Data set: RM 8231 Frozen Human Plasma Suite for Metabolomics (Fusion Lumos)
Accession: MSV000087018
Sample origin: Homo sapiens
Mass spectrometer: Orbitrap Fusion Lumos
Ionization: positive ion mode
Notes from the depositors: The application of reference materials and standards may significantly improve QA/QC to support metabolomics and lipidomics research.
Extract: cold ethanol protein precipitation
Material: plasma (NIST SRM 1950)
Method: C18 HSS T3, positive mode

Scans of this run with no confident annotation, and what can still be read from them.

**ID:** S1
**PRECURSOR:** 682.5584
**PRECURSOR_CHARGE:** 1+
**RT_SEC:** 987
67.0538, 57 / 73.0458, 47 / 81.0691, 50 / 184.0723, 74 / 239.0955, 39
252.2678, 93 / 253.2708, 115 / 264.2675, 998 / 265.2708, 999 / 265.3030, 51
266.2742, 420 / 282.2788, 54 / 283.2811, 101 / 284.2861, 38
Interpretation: Ion formula probably C40H76NO7+. Much of the strong signal is not assigned to this ion.

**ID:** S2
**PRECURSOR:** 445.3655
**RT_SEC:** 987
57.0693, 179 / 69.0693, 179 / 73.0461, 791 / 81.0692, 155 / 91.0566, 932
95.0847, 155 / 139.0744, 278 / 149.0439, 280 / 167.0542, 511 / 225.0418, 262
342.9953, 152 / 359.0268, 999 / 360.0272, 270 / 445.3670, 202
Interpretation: Ion formula probably C29H49O3+. The call may need more than this one scan. Much of the strong signal is not assigned to this ion.

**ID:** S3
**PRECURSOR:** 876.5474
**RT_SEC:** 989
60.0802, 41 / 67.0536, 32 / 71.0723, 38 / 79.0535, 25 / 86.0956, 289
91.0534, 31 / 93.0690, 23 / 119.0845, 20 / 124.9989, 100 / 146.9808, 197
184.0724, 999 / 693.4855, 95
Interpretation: Ion formula probably C50H80NNaO8P+. This scan alone may not settle the call. (p = 0.81).
Annotated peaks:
  m/z 60.0802 C3H10N+
  m/z 86.0956 C5H12N+
  m/z 146.9808 C2H5NaO4P+

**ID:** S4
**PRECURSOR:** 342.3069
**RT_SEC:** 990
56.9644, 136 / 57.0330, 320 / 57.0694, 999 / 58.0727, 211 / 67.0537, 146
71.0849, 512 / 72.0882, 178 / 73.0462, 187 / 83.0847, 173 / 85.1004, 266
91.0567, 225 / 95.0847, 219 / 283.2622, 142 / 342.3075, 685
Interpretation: Likely the lipid MG 18:0 (C21H42O4, [M+H-H2O]+). The selected precursor is its M+1 isotope peak. (p = 0.79)

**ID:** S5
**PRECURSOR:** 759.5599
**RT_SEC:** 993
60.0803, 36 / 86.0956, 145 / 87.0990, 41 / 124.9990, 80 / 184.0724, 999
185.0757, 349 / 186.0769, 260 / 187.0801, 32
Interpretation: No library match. Ranked ion formulas (unconfirmed): C41H80N2O8P+ (87% of fragment height). Fragments with one fitting formula: 86.0956 C5H12N+.

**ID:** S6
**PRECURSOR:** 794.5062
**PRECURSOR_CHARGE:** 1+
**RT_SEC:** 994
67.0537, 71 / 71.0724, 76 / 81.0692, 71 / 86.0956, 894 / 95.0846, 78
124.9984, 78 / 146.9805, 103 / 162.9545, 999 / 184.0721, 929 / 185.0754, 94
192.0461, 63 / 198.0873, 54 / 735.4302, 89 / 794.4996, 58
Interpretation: Likely the lipid PC 34:3 (C42H78NO8P, [M+K]+). This ion alone may not settle the call. (p = 0.71).
Annotated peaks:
  m/z 67.0537 C5H7+
  m/z 81.0692 C6H9+
  m/z 86.0956 C5H12N+
  m/z 95.0846 C7H11+
  m/z 162.9545 C2H5KO4P+
  m/z 735.4302 C39H69KO8P+ (C3H9N lost)
  m/z 794.4996 precursor

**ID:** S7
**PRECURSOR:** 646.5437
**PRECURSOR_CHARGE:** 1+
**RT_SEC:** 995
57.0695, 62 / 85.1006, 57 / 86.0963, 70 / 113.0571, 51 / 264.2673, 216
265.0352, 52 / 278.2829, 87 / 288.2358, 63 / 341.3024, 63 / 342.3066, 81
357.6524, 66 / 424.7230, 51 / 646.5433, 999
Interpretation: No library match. No formula scored well. Fragments with one fitting formula: 86.0963 C5H12N+, 85.1006 C6H13+, 57.0695 C4H9+. Often a marker: 86.0963 (leucine or isoleucine immonium); isomers are possible.

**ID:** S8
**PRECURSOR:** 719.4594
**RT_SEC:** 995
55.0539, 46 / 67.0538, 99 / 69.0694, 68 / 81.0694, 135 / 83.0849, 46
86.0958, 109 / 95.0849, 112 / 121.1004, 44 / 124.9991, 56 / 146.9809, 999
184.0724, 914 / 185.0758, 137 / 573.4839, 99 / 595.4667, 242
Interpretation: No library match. No formula scored well. Fragments with one fitting formula: 95.0849 C7H11+, 86.0958 C5H12N+, 81.0694 C6H9+, 69.0694 C5H9+, 67.0538 C5H7+.

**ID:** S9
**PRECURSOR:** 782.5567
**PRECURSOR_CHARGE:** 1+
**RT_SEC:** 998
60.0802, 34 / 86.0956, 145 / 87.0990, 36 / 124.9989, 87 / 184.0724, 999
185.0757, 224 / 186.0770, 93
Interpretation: Likely the lipid PC 36:5 (C44H78NO8P, [M+H]+). The selected precursor is its M+2 isotope peak. (p = 0.81)

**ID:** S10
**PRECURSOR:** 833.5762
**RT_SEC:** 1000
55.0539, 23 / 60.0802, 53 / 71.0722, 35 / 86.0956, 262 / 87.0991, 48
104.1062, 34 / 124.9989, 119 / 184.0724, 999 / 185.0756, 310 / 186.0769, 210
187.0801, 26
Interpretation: Ion formula probably C47H82N2O8P+.
Annotated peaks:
  m/z 60.0802 C3H10N+
  m/z 86.0956 C5H12N+
  m/z 124.9989 C2H6O4P+
  m/z 184.0724 C5H15NO4P+

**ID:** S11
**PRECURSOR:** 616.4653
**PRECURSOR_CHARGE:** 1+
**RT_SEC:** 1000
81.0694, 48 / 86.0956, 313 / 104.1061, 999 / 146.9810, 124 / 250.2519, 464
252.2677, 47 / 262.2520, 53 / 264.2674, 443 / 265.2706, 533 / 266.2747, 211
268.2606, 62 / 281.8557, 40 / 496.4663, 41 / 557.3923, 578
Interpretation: A weak lead: LPC O-24:0, C32H68NO6P, [M+Na]+. This scan alone may not settle the call. (p = 0.57).
Annotated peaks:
  m/z 81.0694 C6H9+
  m/z 86.0956 C5H12N+
  m/z 104.1061 C5H14NO+
  m/z 146.9810 C2H5NaO4P+
  m/z 250.2519 C17H32N+
  m/z 264.2674 C18H34N+
  m/z 268.2606 C17H34NO+

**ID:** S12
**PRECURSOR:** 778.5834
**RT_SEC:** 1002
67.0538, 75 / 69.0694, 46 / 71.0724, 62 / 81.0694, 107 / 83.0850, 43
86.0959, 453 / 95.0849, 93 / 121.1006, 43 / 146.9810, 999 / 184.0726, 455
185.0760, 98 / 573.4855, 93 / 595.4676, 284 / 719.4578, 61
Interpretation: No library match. No formula scored well. Fragments with one fitting formula: 95.0849 C7H11+, 86.0959 C5H12N+, 81.0694 C6H9+, 67.0538 C5H7+.

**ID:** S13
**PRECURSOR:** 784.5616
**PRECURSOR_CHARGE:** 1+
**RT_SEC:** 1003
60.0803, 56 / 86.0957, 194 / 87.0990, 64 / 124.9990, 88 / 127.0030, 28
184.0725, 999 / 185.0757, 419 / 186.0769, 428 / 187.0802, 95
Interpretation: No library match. No formula scored well. Fragments with one fitting formula: 86.0957 C5H12N+, 60.0803 C3H10N+.

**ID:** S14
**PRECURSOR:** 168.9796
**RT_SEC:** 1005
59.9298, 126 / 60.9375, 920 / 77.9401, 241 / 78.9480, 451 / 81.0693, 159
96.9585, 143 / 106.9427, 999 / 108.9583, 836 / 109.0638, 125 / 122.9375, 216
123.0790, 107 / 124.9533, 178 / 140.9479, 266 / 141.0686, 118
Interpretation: Likely inorganic or metal-containing ion. (p = 0.80)

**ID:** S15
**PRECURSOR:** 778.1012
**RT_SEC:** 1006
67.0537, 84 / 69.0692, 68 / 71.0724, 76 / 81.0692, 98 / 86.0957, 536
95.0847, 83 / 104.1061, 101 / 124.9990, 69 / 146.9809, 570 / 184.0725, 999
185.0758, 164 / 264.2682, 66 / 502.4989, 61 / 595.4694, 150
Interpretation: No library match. No formula scored well. Fragments with one fitting formula: 104.1061 C5H14NO+, 95.0847 C7H11+, 86.0957 C5H12N+, 81.0692 C6H9+, 69.0692 C5H9+, 67.0537 C5H7+.

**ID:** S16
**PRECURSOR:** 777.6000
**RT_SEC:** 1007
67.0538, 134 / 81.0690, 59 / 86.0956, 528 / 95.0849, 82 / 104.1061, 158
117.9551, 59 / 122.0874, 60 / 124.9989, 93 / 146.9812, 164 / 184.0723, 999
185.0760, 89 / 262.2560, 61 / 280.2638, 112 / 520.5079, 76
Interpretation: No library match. No formula scored well. Fragments with one fitting formula: 104.1061 C5H14NO+, 95.0849 C7H11+, 86.0956 C5H12N+, 81.0690 C6H9+, 67.0538 C5H7+. Often a marker: 104.1061 (choline); isomers are possible.

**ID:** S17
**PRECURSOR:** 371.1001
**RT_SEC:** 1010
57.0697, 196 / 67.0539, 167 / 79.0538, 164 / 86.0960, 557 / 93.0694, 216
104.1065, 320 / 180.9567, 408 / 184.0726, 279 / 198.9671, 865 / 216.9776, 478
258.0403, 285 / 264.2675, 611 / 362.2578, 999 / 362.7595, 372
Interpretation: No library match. No formula scored well. Fragments with one fitting formula: 104.1065 C5H14NO+, 93.0694 C7H9+, 86.0960 C5H12N+, 79.0538 C6H7+, 67.0539 C5H7+, 57.0697 C4H9+. Often a marker: 104.1065 (choline); isomers are possible.

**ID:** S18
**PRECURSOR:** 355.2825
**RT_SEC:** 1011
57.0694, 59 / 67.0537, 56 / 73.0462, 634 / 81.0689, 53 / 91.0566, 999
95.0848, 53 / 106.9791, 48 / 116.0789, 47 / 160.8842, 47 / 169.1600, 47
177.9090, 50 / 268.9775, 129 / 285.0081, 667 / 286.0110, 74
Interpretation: Likely siloxane background ion. (p = 0.95)

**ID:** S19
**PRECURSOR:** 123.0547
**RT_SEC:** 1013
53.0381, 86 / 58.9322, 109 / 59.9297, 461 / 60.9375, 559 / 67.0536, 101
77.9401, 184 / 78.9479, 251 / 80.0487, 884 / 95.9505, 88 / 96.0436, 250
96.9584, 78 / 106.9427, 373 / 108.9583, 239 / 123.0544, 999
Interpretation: Nicotinamide, NC(=O)c1cccnc1; C6H6N2O, [M+H]+. No standard was run.

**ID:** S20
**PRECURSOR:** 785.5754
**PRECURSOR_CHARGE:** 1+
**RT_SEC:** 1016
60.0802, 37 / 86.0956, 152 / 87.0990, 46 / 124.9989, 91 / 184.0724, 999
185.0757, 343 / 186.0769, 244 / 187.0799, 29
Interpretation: Ion formula probably C43H82N2O8P+. This ion alone may not settle the call. (p = 0.52).
Annotated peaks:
  m/z 86.0956 C5H12N+
  m/z 124.9989 C2H6O4P+
  m/z 184.0724 C5H15NO4P+

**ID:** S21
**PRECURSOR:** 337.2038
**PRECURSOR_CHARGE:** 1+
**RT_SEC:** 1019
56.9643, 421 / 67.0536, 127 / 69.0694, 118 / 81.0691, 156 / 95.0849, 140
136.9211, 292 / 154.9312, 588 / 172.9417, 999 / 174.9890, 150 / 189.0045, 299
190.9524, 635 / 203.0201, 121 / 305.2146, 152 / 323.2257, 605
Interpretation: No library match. No formula scored well. Fragments with one fitting formula: 95.0849 C7H11+, 81.0691 C6H9+, 69.0694 C5H9+, 67.0536 C5H7+.

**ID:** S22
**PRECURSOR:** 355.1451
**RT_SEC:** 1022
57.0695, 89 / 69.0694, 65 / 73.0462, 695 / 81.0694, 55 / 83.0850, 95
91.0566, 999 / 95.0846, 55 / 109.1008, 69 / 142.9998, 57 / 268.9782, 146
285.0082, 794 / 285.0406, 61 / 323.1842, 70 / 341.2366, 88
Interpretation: Likely siloxane background ion. (p = 0.95)

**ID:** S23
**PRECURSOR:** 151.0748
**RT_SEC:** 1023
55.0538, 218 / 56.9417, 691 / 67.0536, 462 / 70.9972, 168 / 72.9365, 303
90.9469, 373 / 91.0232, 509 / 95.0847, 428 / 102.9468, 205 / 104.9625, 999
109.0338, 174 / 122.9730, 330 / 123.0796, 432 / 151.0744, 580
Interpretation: Composition C9H11O2+; not identified further. Much of the strong signal is not assigned to this ion.

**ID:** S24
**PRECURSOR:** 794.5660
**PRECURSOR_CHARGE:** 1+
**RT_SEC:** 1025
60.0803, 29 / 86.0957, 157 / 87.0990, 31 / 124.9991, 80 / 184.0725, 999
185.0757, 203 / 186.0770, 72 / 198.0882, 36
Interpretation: Ion formula probably C45H81NO8P+. (p = 0.62).
Annotated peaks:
  m/z 86.0957 C5H12N+
  m/z 124.9991 C2H6O4P+
  m/z 184.0725 C5H15NO4P+

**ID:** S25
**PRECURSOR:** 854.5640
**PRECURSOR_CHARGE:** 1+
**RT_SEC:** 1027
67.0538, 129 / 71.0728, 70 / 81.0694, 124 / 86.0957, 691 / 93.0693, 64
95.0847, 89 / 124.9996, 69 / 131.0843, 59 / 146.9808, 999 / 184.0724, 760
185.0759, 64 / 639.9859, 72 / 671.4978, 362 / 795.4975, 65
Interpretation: Likely the lipid PC 40:7 (C48H82NO8P, [M+Na]+). This ion alone may not settle the call. (p = 0.87).
Annotated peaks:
  m/z 67.0538 C5H7+
  m/z 81.0694 C6H9+
  m/z 86.0957 C5H12N+
  m/z 93.0693 C7H9+
  m/z 95.0847 C7H11+
  m/z 131.0843 C10H11+
  m/z 146.9808 C2H5NaO4P+

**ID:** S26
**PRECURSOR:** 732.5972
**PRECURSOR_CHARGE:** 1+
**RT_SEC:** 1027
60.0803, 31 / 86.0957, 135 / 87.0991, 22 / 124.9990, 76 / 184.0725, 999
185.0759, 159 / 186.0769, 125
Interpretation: Ion formula probably C40H83N3O6P+. This ion alone may not settle the call. (p = 0.68).
Annotated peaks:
  m/z 86.0957 C5H12N+
  m/z 124.9990 C2H6O4P+
  m/z 184.0725 C5H15NO4P+

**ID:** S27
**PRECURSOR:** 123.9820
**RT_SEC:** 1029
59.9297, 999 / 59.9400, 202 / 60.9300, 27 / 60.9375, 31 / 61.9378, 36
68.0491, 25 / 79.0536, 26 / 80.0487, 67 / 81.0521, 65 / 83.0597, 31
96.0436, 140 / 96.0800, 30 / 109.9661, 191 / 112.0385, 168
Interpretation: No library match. No formula scored well.

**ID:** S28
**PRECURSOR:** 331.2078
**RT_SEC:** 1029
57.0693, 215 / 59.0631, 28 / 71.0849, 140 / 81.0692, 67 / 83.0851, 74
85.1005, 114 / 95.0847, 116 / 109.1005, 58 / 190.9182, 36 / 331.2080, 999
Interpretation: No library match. Ranked ion formulas (unconfirmed): C21H31OS+ (86% of fragment height); C15H32NaO6+ (86% of fragment height). Assuming C21H31OS+: peaks explained: 109.1005 C8H13+, 95.0847 C7H11+, 85.1005 C6H13+, 83.0851 C6H11+, 81.0692 C6H9+, 71.0849 C5H11+, 57.0693 C4H9+.

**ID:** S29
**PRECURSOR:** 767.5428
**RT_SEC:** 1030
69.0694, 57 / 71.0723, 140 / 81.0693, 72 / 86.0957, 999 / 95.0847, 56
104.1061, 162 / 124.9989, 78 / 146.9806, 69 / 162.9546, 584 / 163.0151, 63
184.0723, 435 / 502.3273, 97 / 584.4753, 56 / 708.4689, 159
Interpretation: A weak lead: SM 36:2;O2, C41H81N2O6P, [M+K]+. (p = 0.51).
Annotated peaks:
  m/z 69.0694 C5H9+
  m/z 81.0693 C6H9+
  m/z 86.0957 C5H12N+
  m/z 95.0847 C7H11+
  m/z 104.1061 C5H14NO+
  m/z 162.9546 C2H5KO4P+
  m/z 708.4689 C38H72KNO6P+ (C3H9N lost)
